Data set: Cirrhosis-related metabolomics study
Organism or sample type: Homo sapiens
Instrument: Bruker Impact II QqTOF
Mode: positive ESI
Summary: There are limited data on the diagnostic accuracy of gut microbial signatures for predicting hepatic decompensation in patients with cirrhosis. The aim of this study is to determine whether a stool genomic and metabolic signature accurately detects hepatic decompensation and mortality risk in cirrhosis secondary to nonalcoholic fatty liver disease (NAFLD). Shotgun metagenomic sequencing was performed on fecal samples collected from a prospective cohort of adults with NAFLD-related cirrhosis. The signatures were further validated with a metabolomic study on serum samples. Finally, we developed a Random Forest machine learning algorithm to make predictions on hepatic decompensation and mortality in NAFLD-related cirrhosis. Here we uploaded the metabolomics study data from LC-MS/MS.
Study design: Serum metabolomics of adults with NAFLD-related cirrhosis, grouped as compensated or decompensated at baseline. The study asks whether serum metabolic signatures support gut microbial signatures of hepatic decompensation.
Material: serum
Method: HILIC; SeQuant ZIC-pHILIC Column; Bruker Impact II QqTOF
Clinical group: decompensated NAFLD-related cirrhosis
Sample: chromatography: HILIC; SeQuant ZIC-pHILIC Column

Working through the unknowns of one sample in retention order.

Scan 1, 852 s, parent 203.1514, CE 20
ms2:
  70.0652: 100.0  # C4H8N+ (loss of C4H11N3O2)
  71.0614: 54.1  # C3H7N2+ (loss of C5H12N2O2)
  116.0710: 61.6  # C5H10NO2+ (loss of C3H9N3)
Ion C8H19N4O2+, likely [M+H]+ of C8H18N4O2; structure open. Class: Carboxylic acids and derivatives.
Possible structures for C8H18N4O2 [M+H]+ (probability): Symmetric dimethylarginine, CN=C(NC)NCCCC(N)C(=O)O 26% | C[N+](C)=C(N)NCCCC(N)C(=O)[O-] 6% | none of these 68%

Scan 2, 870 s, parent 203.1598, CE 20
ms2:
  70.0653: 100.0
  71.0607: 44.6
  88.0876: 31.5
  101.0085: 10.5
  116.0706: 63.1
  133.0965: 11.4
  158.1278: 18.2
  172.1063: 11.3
Fragments with one fitting formula: 71.0607 C3H7N2+, 70.0653 C4H8N+.

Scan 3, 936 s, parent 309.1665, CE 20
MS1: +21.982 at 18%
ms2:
  84.0804: 100.0  # C5H10N+
  273.1457: 38.8  # C12H21N2O5+ (loss of 2 H2O)
  309.1656: 86.3  # C12H25N2O7+ precursor
Composition C12H25N2O7+; not identified further. This scan alone may not settle the call.
Possible structures for C12H24N2O7 [M+H]+ (probability): fructosyl-lysine, NC(CCCCNCC(=O)C(O)C(O)C(O)CO)C(=O)O 27% | none of these 73%

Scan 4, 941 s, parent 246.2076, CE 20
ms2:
  88.0759: 33.4  # C4H10NO+ (loss of C9H18O2)
  228.1960: 25.8  # C13H26NO2+ (loss of H2O)
  246.2053: 100.0  # C13H28NO3+ precursor
Composition C13H28NO3+; not identified further.
Possible structures for C13H27NO3 [M+H]+ (probability): N,N-bis(2-hydroxyethyl)nonanamide, CCCCCCCCC(=O)N(CCO)CCO 12% | none of these 88%

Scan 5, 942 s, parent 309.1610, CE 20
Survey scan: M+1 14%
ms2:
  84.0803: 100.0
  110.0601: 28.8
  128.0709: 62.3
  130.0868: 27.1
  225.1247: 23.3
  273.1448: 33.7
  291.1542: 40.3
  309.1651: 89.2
Formula candidates: C16H25N2O2S+ 0.57. Top candidate: [M+H]+ of C16H24N2O2S. Under C16H25N2O2S+: fragments: 291.1542 C16H23N2OS+, 273.1448 C16H21N2S+, 130.0868 C6H12NO2+, 128.0709 C6H10NO2+, 110.0601 C6H8NO+, 84.0803 C5H10N+.

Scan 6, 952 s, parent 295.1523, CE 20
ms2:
  116.0706: 88.3  # C5H10NO2+ (loss of C6H13NO5)
  277.1393: 82.2  # C11H21N2O6+ (loss of H2O)
  295.1509: 100.0  # C11H23N2O7+ precursor
Ion C11H23N2O7+, likely [M+H]+ of C11H22N2O7; structure open. This scan alone may not settle the call.

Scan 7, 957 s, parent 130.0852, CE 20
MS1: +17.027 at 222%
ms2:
  70.0655: 100.0  # C4H8N+ (loss of C2H4O2)
  84.0801: 83.0  # C5H10N+ (loss of CH2O2)
Ion C6H12NO2+, likely [M+H]+ of C6H11NO2; structure open.

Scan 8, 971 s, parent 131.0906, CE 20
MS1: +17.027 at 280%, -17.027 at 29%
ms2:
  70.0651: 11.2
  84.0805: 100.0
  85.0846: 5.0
Ion C6H12NO2+, likely [M+H]+ of C6H11NO2; structure open. The selected precursor is its M+1 isotope peak.

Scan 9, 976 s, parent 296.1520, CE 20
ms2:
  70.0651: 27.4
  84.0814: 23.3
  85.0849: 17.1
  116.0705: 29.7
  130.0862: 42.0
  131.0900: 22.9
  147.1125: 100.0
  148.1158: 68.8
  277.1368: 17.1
Fragments with one fitting formula: 116.0705 C5H10NO2+, 84.0814 C5H10N+, 70.0651 C4H8N+.

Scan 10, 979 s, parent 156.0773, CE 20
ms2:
  98.9752: 33.8
  110.0715: 100.0  # C5H8N3+ histidine immonium
[M+H]+ of C6H9N3O2, probably histidine, NC(Cc1c[nH]cn1)C(=O)O. Class: Carboxylic acids and derivatives. This scan alone may not settle the call.
Possible structures for C6H9N3O2 [M+H]+ (probability): histidine, NC(Cc1c[nH]cn1)C(=O)O 89% | none of these 11%

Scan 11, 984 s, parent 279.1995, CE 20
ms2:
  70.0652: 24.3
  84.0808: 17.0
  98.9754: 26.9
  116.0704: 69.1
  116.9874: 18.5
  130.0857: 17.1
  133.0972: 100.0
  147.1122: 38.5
Fragments with one fitting formula: 70.0652 C4H8N+.

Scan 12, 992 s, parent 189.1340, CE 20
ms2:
  84.0803: 100.0  # C5H10N+ (loss of C2H7N3O2)
  144.1138: 73.9  # C6H14N3O+ (loss of CH3NO)
  189.1336: 66.6  # C7H17N4O2+ precursor
Composition C7H17N4O2+; not identified further. Class: Carboxylic acids and derivatives.

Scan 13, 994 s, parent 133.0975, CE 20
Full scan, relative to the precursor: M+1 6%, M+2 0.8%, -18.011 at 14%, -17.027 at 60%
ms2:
  70.0650: 100.0  # C4H8N+ (loss of CH5NO2)
  71.0682: 4.0
  116.0706: 18.4  # C5H10NO2+ (loss of NH3)
[M+H]+ of C5H12N2O2, probably Ornithine, NCCCC(N)C(=O)O. Class: Carboxylic acids and derivatives.
Possible structures for C5H12N2O2 [M+H]+ (probability): Ornithine, NCCCC(N)C(=O)O 83% | none of these 17%

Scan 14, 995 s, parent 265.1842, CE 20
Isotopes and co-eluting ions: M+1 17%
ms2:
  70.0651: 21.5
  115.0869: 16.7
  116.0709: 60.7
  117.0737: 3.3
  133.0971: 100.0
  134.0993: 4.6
Possibly a dimer of the ion at 133.0971.

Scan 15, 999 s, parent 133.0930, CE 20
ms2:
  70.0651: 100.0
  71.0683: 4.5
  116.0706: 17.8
Unassigned.

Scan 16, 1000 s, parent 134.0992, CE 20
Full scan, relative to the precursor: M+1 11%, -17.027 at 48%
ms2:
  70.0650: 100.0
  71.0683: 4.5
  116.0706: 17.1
Formula candidates: C6H16NS+ 0.39.

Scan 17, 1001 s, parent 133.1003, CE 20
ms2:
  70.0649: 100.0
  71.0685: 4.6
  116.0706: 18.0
Unassigned.

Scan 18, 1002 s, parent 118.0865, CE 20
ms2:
  70.0653: 100.0  # C4H8N+ (loss of CH4O2)
  71.0677: 12.3
  118.0869: 33.7  # C5H12NO2+ precursor
Composition C5H12NO2+; not identified further.

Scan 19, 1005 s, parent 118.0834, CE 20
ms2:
  70.0649: 100.0  # C4H8N+ (loss of CH4O2)
  116.0701: 20.4
  118.0864: 92.0  # C5H12NO2+ precursor
Composition C5H12NO2+; not identified further.

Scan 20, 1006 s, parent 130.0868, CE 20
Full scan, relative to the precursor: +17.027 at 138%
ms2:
  70.0650: 100.0  # C4H8N+ (loss of C2H4O2)
  116.0708: 15.3  # C5H10NO2+ (loss of CH2)
Ion C6H12NO2+, likely [M+H]+ of C6H11NO2; structure open.

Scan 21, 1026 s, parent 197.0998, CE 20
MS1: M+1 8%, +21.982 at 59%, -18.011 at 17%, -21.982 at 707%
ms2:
  138.0525: 75.9  # C5H9NNaO2+ (loss of CH5N3)
  179.0899: 100.0  # C6H12N4NaO+ (loss of H2O)
Composition C6H14N4NaO2+; not identified further. This scan alone may not settle the call.
Possible structures for C6H14N4O2 [M+Na]+ (probability): Arginine, NC(N)=NCCCC(N)C(=O)O 11% | none of these 89%

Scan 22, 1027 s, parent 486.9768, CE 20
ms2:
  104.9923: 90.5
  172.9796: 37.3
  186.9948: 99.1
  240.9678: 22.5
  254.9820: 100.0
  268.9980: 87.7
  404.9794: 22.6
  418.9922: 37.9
Probably not a sample metabolite as such: salt cluster ion, C10H12O10F3Na6+.
